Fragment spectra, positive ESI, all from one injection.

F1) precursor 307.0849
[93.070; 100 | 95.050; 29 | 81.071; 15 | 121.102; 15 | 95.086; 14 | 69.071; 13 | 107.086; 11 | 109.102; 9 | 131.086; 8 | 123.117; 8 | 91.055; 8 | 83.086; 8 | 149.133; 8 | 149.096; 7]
Ion C12H19O7S+, likely [M+H]+ of C12H18O7S; structure open. Estimated probability 0.78. It comes off at 13.4 min.
Fragment ions: m/z 69.071 C5H9+; m/z 81.071 C6H9+; m/z 83.086 C6H11+; m/z 91.055 C7H7+; m/z 93.070 C7H9+; m/z 95.050 C6H7O+; m/z 95.086 C7H11+; m/z 107.086 C8H11+; m/z 109.102 C8H13+; m/z 121.102 C9H13+; m/z 123.117 C9H15+; m/z 131.086 C10H11+; m/z 149.096 C10H13O+; m/z 149.133 C11H17+

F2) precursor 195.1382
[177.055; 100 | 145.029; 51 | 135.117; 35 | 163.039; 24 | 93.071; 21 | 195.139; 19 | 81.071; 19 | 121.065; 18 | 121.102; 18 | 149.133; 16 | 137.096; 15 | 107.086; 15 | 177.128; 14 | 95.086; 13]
Composition C12H19O2+; not identified further. Estimated probability 1.00. It comes off at 13.6 min.
Fragment ions: m/z 81.071 C6H9+; m/z 93.071 C7H9+; m/z 95.086 C7H11+; m/z 107.086 C8H11+; m/z 121.065 C8H9O+; m/z 121.102 C9H13+; m/z 135.117 C10H15+; m/z 137.096 C9H13O+; m/z 149.133 C11H17+; m/z 177.128 C12H17O+; m/z 195.139 precursor

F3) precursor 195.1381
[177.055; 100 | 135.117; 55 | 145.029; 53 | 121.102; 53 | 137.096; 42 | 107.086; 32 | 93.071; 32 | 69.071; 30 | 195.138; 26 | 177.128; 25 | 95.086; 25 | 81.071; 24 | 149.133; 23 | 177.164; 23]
Composition C12H19O2+; not identified further. Estimated probability 1.00. It comes off at 13.3 min.
Fragment ions: m/z 69.071 C5H9+; m/z 81.071 C6H9+; m/z 93.071 C7H9+; m/z 95.086 C7H11+; m/z 107.086 C8H11+; m/z 121.102 C9H13+; m/z 135.117 C10H15+; m/z 137.096 C9H13O+; m/z 149.133 C11H17+; m/z 177.128 C12H17O+; m/z 195.138 precursor

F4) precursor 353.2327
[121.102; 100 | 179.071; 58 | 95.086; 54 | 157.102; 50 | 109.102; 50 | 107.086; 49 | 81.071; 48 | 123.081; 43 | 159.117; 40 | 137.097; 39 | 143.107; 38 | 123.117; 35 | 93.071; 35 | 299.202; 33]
Ion C20H33O5+, likely [M+H]+ of C20H32O5; structure open. Estimated probability 0.86. It comes off at 13.3 min.
Fragment ions: m/z 81.071 C6H9+; m/z 93.071 C7H9+; m/z 95.086 C7H11+; m/z 107.086 C8H11+; m/z 109.102 C8H13+; m/z 121.102 C9H13+; m/z 123.081 C8H11O+; m/z 123.117 C9H15+; m/z 137.097 C9H13O+; m/z 143.107 C8H15O2+; m/z 157.102 C12H13+; m/z 159.117 C12H15+; m/z 179.071 C10H11O3+; m/z 299.202 C20H27O2+

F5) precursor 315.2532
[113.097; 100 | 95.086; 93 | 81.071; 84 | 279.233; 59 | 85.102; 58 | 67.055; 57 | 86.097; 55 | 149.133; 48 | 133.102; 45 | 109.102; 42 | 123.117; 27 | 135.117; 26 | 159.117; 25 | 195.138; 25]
Neutral losses: 2 H2O to 279.233. Fragments with one fitting formula: 123.117 C9H15+, 113.097 C7H13O+, 109.102 C8H13+, 95.086 C7H11+, 86.097 C5H12N+, 85.102 C6H13+, 81.071 C6H9+, 67.055 C5H7+. It comes off at 13.2 min.

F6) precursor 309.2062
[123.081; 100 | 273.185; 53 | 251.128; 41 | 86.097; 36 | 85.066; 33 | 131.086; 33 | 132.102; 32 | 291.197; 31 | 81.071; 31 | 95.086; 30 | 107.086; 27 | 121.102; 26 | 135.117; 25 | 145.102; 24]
Neutral losses: H2O to 291.197, 2 H2O to 273.185. Fragments with one fitting formula: 145.102 C11H13+, 135.117 C10H15+, 131.086 C10H11+, 123.081 C8H11O+, 121.102 C9H13+, 107.086 C8H11+, 95.086 C7H11+, 86.097 C5H12N+, 85.066 C5H9O+, 81.071 C6H9+. It comes off at 13.6 min.

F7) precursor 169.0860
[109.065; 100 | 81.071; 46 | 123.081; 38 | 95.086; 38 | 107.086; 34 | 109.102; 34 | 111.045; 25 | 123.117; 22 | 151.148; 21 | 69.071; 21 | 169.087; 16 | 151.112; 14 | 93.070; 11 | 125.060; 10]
Composition C9H13O3+; not identified further. This scan alone may not settle the call. Estimated probability 0.97. It comes off at 13.3 min.
Fragment ions: m/z 69.071 C5H9+; m/z 81.071 C6H9+; m/z 93.070 C7H9+; m/z 95.086 C7H11+; m/z 107.086 C8H11+; m/z 109.065 C7H9O+; m/z 111.045 C6H7O2+; m/z 123.081 C8H11O+; m/z 125.060 C7H9O2+; m/z 169.087 precursor

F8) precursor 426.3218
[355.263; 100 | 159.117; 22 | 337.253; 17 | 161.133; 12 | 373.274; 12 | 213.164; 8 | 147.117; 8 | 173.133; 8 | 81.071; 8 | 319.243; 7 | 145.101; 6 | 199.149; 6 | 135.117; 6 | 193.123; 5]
Likely Muricholic acid, CC(CCC(=O)O)C1CCC2C3C(O)C(O)C4CC(O)CCC4(C)C3CCC12C (C24H40O5, [M+NH4]+). Class: Steroids and steroid derivatives. Estimated probability 0.73. It comes off at 13.2 min.
Fragment ions: m/z 81.071 C6H9+; m/z 135.117 C10H15+; m/z 145.101 C11H13+; m/z 147.117 C11H15+; m/z 159.117 C12H15+; m/z 161.133 C12H17+; m/z 173.133 C13H17+; m/z 193.123 C12H17O2+; m/z 199.149 C15H19+; m/z 213.164 C16H21+; m/z 337.253 C24H33O+; m/z 355.263 C24H35O2+; m/z 373.274 C24H37O3+
Chance of each structure for C24H40O5 [M+NH4]+: Muricholic acid, CC(CCC(=O)O)C1CCC2C3C(O)C(O)C4CC(O)CCC4(C)C3CCC12C, p=0.73; CC(CCC(=O)O)C1CCC2C3C(O)CC4CC(O)CCC4(C)C3C(O)CC12C, p=0.05; none of these, p=0.22

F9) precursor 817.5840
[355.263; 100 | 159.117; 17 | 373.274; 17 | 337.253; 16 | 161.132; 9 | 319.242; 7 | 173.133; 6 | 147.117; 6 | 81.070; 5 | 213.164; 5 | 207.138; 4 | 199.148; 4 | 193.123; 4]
Composition C48H81O10+; not identified further. It comes off at 13.2 min.

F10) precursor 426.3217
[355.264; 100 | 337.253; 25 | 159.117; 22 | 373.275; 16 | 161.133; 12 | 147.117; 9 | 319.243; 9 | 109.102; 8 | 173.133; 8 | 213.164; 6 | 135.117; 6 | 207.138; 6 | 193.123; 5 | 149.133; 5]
Likely Muricholic acid, CC(CCC(=O)O)C1CCC2C3C(O)C(O)C4CC(O)CCC4(C)C3CCC12C (C24H40O5, [M+NH4]+). Class: Steroids and steroid derivatives. Estimated probability 0.73. It comes off at 13.5 min.
Fragment ions: m/z 109.102 C8H13+; m/z 135.117 C10H15+; m/z 147.117 C11H15+; m/z 149.133 C11H17+; m/z 159.117 C12H15+; m/z 161.133 C12H17+; m/z 173.133 C13H17+; m/z 193.123 C12H17O2+; m/z 207.138 C13H19O2+; m/z 213.164 C16H21+; m/z 337.253 C24H33O+; m/z 355.264 C24H35O2+; m/z 373.275 C24H37O3+
Chance of each structure for C24H40O5 [M+NH4]+: Muricholic acid, CC(CCC(=O)O)C1CCC2C3C(O)C(O)C4CC(O)CCC4(C)C3CCC12C, p=0.73; CC(CCC(=O)O)C1CCC2C3C(O)CC4CC(O)CCC4(C)C3C(O)CC12C, p=0.05; none of these, p=0.22

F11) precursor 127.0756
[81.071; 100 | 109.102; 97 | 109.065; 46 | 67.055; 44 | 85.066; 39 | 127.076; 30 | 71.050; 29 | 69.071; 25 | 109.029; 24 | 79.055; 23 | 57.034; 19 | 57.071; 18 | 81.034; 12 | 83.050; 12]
Ion C7H11O2+, likely [M+H]+ of C7H10O2; structure open. Estimated probability 0.88. It comes off at 13.4 min.
Fragment ions: m/z 57.034 C3H5O+; m/z 57.071 C4H9+; m/z 67.055 C5H7+; m/z 69.071 C5H9+; m/z 71.050 C4H7O+; m/z 79.055 C6H7+; m/z 81.034 C5H5O+; m/z 81.071 C6H9+; m/z 83.050 C5H7O+; m/z 85.066 C5H9O+; m/z 109.065 C7H9O+; m/z 127.076 precursor

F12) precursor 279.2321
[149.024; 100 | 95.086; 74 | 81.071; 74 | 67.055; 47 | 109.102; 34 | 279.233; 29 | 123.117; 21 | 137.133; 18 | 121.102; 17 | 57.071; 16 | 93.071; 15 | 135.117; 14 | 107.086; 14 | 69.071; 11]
Composition C18H31O2+; not identified further. Class: Fatty Acyls. Estimated probability 1.00. It comes off at 13.3 min.
Fragment ions: m/z 57.071 C4H9+; m/z 67.055 C5H7+; m/z 69.071 C5H9+; m/z 81.071 C6H9+; m/z 93.071 C7H9+; m/z 95.086 C7H11+; m/z 107.086 C8H11+; m/z 109.102 C8H13+; m/z 121.102 C9H13+; m/z 123.117 C9H15+; m/z 135.117 C10H15+; m/z 137.133 C10H17+; m/z 279.233 precursor

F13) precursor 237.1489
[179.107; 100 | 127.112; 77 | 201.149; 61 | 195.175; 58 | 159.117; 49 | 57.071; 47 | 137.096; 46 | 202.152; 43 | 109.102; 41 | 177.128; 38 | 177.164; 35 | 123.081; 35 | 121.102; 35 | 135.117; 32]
Ion C14H21O3+, likely [M+H]+ of C14H20O3; structure open. Estimated probability 0.82. It comes off at 13.7 min.
Fragment ions: m/z 57.071 C4H9+; m/z 109.102 C8H13+; m/z 121.102 C9H13+; m/z 123.081 C8H11O+; m/z 127.112 C8H15O+; m/z 135.117 C10H15+; m/z 137.096 C9H13O+; m/z 159.117 C12H15+; m/z 177.128 C12H17O+; m/z 179.107 C11H15O2+

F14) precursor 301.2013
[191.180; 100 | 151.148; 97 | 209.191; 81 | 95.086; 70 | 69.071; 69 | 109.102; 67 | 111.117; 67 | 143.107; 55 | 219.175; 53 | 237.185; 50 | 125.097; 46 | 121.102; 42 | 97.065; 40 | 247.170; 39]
Ion C16H29O5+, likely [M+H]+ of C16H28O5; structure open. Estimated probability 0.87. It comes off at 13.8 min.
Fragment ions: m/z 69.071 C5H9+; m/z 95.086 C7H11+; m/z 97.065 C6H9O+; m/z 109.102 C8H13+; m/z 111.117 C8H15+; m/z 121.102 C9H13+; m/z 125.097 C8H13O+; m/z 143.107 C8H15O2+; m/z 151.148 C11H19+; m/z 191.180 C14H23+; m/z 209.191 C14H25O+; m/z 219.175 C15H23O+; m/z 237.185 C15H25O2+; m/z 247.170 C16H23O2+

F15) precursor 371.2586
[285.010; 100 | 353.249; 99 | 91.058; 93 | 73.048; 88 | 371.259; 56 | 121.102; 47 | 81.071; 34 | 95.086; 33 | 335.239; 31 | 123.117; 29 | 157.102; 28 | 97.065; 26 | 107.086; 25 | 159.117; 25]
Ion C24H35O3+, likely [M+H-2H2O]+ of C24H38O5; structure open. Class: Steroids and steroid derivatives. Estimated probability 0.74. It comes off at 13.4 min.
Fragment ions: m/z 81.071 C6H9+; m/z 95.086 C7H11+; m/z 97.065 C6H9O+; m/z 107.086 C8H11+; m/z 121.102 C9H13+; m/z 123.117 C9H15+; m/z 157.102 C12H13+; m/z 159.117 C12H15+; m/z 335.239 C24H31O+; m/z 353.249 C24H33O2+; m/z 371.259 precursor

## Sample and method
Source: Mus musculus
Mass spectrometer: Q-Exactive
Study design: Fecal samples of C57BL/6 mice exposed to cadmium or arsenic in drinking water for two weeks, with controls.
Method: nanoLC Q-Exactive positive DDA
Material: feces
Strain: C57BL/6
Medium: drinking water
Time: 2 weeks exposure
Project: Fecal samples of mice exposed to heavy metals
